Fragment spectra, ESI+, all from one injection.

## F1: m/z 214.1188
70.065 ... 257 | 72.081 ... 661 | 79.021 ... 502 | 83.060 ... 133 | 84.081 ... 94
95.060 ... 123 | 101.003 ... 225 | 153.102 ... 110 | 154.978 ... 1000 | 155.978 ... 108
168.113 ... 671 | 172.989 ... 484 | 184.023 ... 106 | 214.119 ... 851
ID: Likely formula C9H15N3O3 ([M+H]+, ion C9H16N3O3+). Observed at 0.3 min.

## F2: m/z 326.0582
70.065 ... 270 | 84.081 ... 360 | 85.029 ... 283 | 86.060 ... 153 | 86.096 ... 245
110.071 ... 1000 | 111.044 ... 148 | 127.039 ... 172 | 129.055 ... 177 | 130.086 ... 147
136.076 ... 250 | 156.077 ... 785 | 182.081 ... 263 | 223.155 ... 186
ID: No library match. Formula: undetermined. Small ions: 156.077 C6H10N3O2+, 111.044 C6H7O2+, 110.071 C5H8N3+, 86.096 C5H12N+, 86.060 C4H8NO+, 85.029 C4H5O2+, 84.081 C5H10N+, 70.065 C4H8N+. Observed at 0.3 min.

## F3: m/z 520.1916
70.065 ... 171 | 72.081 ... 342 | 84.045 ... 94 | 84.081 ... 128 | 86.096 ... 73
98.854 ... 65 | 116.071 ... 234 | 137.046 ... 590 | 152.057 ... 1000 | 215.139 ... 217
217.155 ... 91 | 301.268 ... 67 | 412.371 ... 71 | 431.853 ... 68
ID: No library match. Formula: undetermined. Small ions: 137.046 C5H5N4O+, 116.071 C5H10NO2+, 86.096 C5H12N+, 84.081 C5H10N+, 84.045 C4H6NO+, 72.081 C4H10N+, 70.065 C4H8N+. Observed at 0.4 min.

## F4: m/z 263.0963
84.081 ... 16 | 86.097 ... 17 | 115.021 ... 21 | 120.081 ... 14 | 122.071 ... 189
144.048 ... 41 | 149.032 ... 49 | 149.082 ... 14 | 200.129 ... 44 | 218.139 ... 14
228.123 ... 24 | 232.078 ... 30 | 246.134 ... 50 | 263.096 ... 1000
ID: Tentatively Thiochrome, CC1=C(CCO)SC2=Nc3nc(C)ncc3CN21 (C12H14N4OS, [M+H]+). The call may need more than this one scan. Observed at 0.5 min.
Possible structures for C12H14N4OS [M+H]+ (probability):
Thiochrome, CC1=C(CCO)SC2=Nc3nc(C)ncc3CN21 (0.55)
other (0.45)
Peak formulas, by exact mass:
263.096: C12H15N4OS+ precursor
232.078: C11H12N4S+•
149.082: C7H9N4+
144.048: C6H10NOS+
122.071: C6H8N3+
120.081: C8H10N+
115.021: C5H7OS+
84.081: C5H10N+

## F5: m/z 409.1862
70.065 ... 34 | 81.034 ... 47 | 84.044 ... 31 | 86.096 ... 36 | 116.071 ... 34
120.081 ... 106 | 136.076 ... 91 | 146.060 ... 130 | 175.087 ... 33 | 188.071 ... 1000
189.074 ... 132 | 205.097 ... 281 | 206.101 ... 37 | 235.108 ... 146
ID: Likely formula C22H24N4O4 ([M+H]+, ion C22H25N4O4+). Class: Carboxylic acids and derivatives. Observed at 1.0 min.
Possible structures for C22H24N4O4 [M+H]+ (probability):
NCC(=O)NC(Cc1ccccc1)C(=O)NC(Cc1c[nH]c2ccccc12)C(=O)O (0.33)
NC(Cc1ccccc1)C(=O)NCC(=O)NC(Cc1c[nH]c2ccccc12)C(=O)O (0.09)
other (0.58)
Peak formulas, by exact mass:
235.108: C12H15N2O3+
205.097: C11H13N2O2+
188.071: C11H10NO2+
146.060: C9H8NO+
136.076: C8H10NO+
120.081: C8H10N+
81.034: C5H5O+

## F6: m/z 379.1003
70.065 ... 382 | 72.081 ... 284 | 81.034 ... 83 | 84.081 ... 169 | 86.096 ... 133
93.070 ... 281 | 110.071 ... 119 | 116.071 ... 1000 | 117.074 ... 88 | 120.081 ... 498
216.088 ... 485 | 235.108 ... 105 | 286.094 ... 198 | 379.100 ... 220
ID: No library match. Tentative formulas, best first: C14H15N6O7+ (97% of fragment height). Small ions: 120.081 C8H10N+, 116.071 C5H10NO2+, 110.071 C5H8N3+, 93.070 C7H9+, 86.096 C5H12N+, 84.081 C5H10N+, 81.034 C5H5O+, 72.081 C4H10N+, 70.065 C4H8N+. Observed at 2.0 min.

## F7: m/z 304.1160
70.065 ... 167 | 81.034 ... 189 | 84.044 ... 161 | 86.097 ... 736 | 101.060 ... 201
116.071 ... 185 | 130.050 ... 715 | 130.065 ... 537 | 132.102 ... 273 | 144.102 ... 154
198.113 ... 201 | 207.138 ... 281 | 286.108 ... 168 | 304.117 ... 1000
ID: Tentative composition C14H19NNaO5+. Observed at 2.4 min.
Peak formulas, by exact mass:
304.117: C14H19NNaO5+ precursor
207.138: C13H19O2+ (loss of CNNaO3)
198.113: C10H16NO3+
144.102: C7H14NO2+
132.102: C6H14NO2+
130.065: C9H8N+
130.050: C5H8NO3+
116.071: C5H10NO2+
101.060: C5H9O2+
86.097: C5H12N+
84.044: C4H6NO+
81.034: C5H5O+
70.065: C4H8N+

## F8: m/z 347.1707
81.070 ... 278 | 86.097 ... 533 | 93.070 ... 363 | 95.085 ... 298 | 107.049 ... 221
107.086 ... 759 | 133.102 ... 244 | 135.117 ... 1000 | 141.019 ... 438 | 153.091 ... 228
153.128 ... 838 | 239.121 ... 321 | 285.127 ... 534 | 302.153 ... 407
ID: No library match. Formula: undetermined. Small ions: 153.128 C10H17O+, 153.091 C9H13O2+, 141.019 C6H5O4+, 135.117 C10H15+, 133.102 C10H13+, 107.086 C8H11+, 107.049 C7H7O+, 95.085 C7H11+, 93.070 C7H9+, 86.097 C5H12N+, 81.070 C6H9+. Observed at 3.1 min.

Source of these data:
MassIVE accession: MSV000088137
